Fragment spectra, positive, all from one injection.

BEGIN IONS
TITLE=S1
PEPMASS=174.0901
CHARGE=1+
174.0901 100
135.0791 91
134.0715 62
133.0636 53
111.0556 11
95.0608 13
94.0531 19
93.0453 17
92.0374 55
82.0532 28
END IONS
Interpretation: Small ions: 134.0715 C7H8N3+. Eluted at 408 s.

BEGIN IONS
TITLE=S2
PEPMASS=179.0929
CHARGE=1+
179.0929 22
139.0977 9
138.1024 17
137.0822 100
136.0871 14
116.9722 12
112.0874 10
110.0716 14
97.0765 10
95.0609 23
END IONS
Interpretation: C8H11N4O+; most likely C8H10N4O as [M+H]+. No structure assigned. (p = 0.84). Eluted at 412 s.
Assigned peaks: 179.0929 precursor; 137.0822 C6H9N4+ loss of C2H2O; 136.0871 C7H10N3+ loss of HNCO; 112.0874 C5H10N3+ loss of C3HNO; 110.0716 C5H8N3+ loss of C3H3NO; 97.0765 C5H9N2+ loss of C3H2N2O; 95.0609 C5H7N2+ loss of C3H4N2O

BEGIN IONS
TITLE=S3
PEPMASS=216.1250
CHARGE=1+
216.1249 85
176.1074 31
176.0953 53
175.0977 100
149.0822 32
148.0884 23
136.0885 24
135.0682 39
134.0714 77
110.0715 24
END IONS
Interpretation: Ion formula probably C11H14N5+. This spectrum alone may not be enough to confirm it. Eluted at 412 s.

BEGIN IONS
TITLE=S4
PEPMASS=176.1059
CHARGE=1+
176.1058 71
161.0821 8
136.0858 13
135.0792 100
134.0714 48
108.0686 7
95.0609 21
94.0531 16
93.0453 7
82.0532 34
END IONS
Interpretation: Small ions: 134.0714 C7H8N3+. Eluted at 414 s.

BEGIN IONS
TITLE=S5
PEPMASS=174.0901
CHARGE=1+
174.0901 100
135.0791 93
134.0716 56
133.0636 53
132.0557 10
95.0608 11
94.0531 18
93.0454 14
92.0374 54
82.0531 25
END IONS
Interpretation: Small ions: 134.0716 C7H8N3+, 132.0557 C7H6N3+. Eluted at 418 s.

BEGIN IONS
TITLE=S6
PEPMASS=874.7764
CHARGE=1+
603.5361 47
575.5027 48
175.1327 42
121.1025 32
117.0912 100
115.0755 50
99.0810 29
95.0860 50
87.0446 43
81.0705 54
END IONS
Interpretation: Small ions: 117.0912 C6H13O2+, 115.0755 C6H11O2+, 99.0810 C6H11O+, 95.0860 C7H11+, 87.0446 C4H7O2+, 81.0705 C6H9+. Eluted at 420 s.

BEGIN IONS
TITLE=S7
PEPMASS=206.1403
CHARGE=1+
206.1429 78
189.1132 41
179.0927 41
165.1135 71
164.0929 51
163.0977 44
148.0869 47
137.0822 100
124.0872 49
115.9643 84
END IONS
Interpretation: Losses from the precursor: NH3 to 189.1132, C3H6 to 164.0929. Small ions: 148.0869 C8H10N3+, 124.0872 C6H10N3+. Eluted at 420 s.

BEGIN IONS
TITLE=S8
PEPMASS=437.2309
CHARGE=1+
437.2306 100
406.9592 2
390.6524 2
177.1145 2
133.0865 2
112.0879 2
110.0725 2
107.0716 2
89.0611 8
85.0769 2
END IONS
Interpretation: Small ions: 85.0769 C4H9N2+. Eluted at 422 s.

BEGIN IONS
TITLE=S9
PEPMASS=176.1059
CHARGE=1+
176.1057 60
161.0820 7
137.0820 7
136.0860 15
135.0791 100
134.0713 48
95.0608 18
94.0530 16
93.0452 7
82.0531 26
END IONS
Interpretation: Small ions: 134.0713 C7H8N3+. Eluted at 423 s.

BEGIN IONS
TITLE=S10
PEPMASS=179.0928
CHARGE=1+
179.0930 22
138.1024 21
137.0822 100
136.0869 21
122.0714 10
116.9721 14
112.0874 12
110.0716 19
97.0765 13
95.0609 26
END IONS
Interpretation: C8H11N4O+; most likely C8H10N4O as [M+H]+. No structure assigned. (p = 0.83). Eluted at 424 s.
Assigned peaks: 179.0930 precursor; 137.0822 C6H9N4+ loss of C2H2O; 136.0869 C7H10N3+ loss of HNCO; 122.0714 C6H8N3+ loss of C2H3NO; 112.0874 C5H10N3+ loss of C3HNO; 110.0716 C5H8N3+ loss of C3H3NO; 97.0765 C5H9N2+ loss of C3H2N2O; 95.0609 C5H7N2+ loss of C3H4N2O

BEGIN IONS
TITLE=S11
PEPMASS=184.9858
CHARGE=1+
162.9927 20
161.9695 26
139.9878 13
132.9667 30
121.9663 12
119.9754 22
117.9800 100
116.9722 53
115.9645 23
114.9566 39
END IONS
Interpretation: Reads as inorganic or metal-containing ion. (p = 0.80). Eluted at 424 s.

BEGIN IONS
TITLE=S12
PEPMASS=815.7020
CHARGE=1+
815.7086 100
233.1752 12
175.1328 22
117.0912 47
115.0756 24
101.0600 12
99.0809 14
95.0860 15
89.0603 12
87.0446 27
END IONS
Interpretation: Small ions: 117.0912 C6H13O2+, 115.0756 C6H11O2+, 101.0600 C5H9O2+, 99.0809 C6H11O+, 95.0860 C7H11+, 89.0603 C4H9O2+, 87.0446 C4H7O2+. Eluted at 429 s.

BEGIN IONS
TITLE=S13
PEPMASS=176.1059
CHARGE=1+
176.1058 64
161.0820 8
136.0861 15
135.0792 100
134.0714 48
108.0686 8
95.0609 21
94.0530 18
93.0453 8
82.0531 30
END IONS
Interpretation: Small ions: 134.0714 C7H8N3+. Eluted at 429 s.

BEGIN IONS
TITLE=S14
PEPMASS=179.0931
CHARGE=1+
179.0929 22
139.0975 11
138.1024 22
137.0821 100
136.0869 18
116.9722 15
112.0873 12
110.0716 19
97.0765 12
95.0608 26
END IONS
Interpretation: C8H11N4O+; most likely C8H10N4O as [M+H]+. No structure assigned. (p = 0.83). Eluted at 430 s.
Assigned peaks: 179.0929 precursor; 137.0821 C6H9N4+ loss of C2H2O; 136.0869 C7H10N3+ loss of HNCO; 112.0873 C5H10N3+ loss of C3HNO; 110.0716 C5H8N3+ loss of C3H3NO; 97.0765 C5H9N2+ loss of C3H2N2O; 95.0608 C5H7N2+ loss of C3H4N2O

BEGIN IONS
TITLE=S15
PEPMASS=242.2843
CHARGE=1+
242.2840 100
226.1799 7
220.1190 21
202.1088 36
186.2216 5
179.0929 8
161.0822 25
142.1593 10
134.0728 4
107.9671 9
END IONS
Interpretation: Ion formula probably C16H36N+. Eluted at 431 s.

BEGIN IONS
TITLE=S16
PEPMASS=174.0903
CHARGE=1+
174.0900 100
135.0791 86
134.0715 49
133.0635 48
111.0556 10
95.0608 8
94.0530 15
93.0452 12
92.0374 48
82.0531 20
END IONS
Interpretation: Small ions: 134.0715 C7H8N3+. Eluted at 432 s.

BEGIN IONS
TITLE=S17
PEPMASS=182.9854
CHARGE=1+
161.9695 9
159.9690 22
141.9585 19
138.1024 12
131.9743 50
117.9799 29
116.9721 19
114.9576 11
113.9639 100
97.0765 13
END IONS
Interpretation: Reads as inorganic or metal-containing ion. (p = 0.80). Eluted at 435 s.

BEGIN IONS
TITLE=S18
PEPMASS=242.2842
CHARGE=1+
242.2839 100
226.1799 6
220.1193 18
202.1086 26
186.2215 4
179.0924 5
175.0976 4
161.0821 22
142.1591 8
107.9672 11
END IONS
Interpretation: Ion formula probably C16H36N+. Eluted at 437 s.

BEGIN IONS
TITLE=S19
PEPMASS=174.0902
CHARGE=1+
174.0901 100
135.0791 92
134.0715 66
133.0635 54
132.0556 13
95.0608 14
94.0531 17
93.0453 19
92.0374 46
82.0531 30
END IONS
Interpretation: Small ions: 134.0715 C7H8N3+, 132.0556 C7H6N3+. Eluted at 438 s.

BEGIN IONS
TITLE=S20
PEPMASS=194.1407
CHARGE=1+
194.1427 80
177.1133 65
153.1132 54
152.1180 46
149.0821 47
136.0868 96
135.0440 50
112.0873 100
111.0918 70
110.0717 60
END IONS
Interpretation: Tentative formulas, best first: C9H16N5+, score 0.69. Under C9H16N5+: main product ions: 153.1132 C7H13N4+, 152.1180 C8H14N3+, 149.0821 C7H9N4+, 136.0868 C7H10N3+, 112.0873 C5H10N3+, 111.0918 C6H11N2+, 110.0717 C5H8N3+. Eluted at 442 s.

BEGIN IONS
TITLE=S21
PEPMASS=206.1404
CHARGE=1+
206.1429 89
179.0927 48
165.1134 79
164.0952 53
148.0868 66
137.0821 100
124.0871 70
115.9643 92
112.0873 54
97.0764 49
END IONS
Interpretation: Small ions: 148.0868 C8H10N3+, 124.0871 C6H10N3+, 112.0873 C5H10N3+, 97.0764 C5H9N2+. Eluted at 442 s.

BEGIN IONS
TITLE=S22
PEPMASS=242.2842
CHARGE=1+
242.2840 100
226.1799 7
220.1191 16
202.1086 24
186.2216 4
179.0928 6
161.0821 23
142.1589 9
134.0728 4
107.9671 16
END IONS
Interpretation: Ion formula probably C16H36N+. Eluted at 443 s.

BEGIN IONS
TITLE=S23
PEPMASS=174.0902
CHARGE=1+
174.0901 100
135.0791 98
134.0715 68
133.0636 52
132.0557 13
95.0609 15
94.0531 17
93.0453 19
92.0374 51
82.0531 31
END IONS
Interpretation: Small ions: 134.0715 C7H8N3+, 132.0557 C7H6N3+. Eluted at 444 s.

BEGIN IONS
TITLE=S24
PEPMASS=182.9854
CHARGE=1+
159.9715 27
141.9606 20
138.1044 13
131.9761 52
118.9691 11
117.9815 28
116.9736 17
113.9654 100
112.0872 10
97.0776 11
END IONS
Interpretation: Reads as inorganic or metal-containing ion. (p = 0.80). Eluted at 447 s.

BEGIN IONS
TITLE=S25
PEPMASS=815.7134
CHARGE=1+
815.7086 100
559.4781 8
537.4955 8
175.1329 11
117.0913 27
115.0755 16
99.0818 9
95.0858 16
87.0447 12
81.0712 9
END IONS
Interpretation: Small ions: 117.0913 C6H13O2+, 115.0755 C6H11O2+, 95.0858 C7H11+, 87.0447 C4H7O2+. Eluted at 448 s.

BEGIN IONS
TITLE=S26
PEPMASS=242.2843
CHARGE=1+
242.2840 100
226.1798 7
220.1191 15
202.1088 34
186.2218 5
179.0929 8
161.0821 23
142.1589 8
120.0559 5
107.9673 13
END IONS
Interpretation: Ion formula probably C16H36N+. Eluted at 449 s.

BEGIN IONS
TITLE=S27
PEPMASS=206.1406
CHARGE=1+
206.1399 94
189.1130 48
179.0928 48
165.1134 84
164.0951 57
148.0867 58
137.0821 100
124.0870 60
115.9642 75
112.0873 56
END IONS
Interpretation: Ion formula probably C10H16N5+. (p = 0.68). Eluted at 449 s.
Assigned peaks: 206.1399 precursor; 189.1130 C10H13N4+ loss of NH3; 165.1134 C8H13N4+ loss of C2H3N; 148.0867 C8H10N3+ loss of C2H6N2; 137.0821 C6H9N4+ loss of C4H7N; 124.0870 C6H10N3+ loss of C4H6N2; 112.0873 C5H10N3+ loss of C5H6N2

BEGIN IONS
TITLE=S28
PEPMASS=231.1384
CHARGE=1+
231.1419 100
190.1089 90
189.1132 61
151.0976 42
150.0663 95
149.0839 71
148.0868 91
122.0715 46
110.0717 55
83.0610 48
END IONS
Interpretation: Small ions: 83.0610 C4H7N2+. Eluted at 450 s.

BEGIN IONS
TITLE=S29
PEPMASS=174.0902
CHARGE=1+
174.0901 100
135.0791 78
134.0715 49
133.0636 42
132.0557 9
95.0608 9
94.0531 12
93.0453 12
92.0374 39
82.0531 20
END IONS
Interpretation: Small ions: 134.0715 C7H8N3+, 132.0557 C7H6N3+. Eluted at 450 s.

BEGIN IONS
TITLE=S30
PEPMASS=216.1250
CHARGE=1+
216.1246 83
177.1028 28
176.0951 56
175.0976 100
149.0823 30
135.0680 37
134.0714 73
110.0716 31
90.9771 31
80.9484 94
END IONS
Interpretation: Ion formula probably C11H14N5+. This spectrum alone may not be enough to confirm it. (p = 0.75). Eluted at 451 s.
Assigned peaks: 216.1246 precursor; 175.0976 C9H11N4+ loss of C2H3N; 149.0823 C7H9N4+ loss of C4H5N; 134.0714 C7H8N3+ loss of C4H6N2; 110.0716 C5H8N3+

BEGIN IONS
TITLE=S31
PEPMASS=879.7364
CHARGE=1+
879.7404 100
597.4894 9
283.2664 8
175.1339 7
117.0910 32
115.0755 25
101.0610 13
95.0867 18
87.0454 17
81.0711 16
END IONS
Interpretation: Small ions: 115.0755 C6H11O2+. Eluted at 452 s.

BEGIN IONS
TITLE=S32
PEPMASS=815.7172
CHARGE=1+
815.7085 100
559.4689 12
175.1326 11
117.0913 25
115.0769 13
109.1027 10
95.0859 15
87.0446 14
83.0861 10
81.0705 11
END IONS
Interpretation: Small ions: 117.0913 C6H13O2+, 95.0859 C7H11+, 87.0446 C4H7O2+, 83.0861 C6H11+, 81.0705 C6H9+. Eluted at 454 s.

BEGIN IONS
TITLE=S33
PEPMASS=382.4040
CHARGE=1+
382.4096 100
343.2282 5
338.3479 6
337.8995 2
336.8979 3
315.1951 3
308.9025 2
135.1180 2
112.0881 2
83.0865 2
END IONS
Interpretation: Small ions: 83.0865 C6H11+. Eluted at 454 s.

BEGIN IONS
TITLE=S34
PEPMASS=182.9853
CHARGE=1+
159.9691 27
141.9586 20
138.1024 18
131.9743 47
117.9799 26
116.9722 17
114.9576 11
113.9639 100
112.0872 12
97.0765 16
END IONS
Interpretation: Reads as inorganic or metal-containing ion. (p = 0.80). Eluted at 455 s.

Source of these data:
Source given for the study: environmental samples
MS platform: Q Exactive
Preparation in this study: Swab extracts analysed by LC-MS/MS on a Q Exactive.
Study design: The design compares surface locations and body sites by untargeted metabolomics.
Material: car surface swab
Study: MS Human habitat Group 3
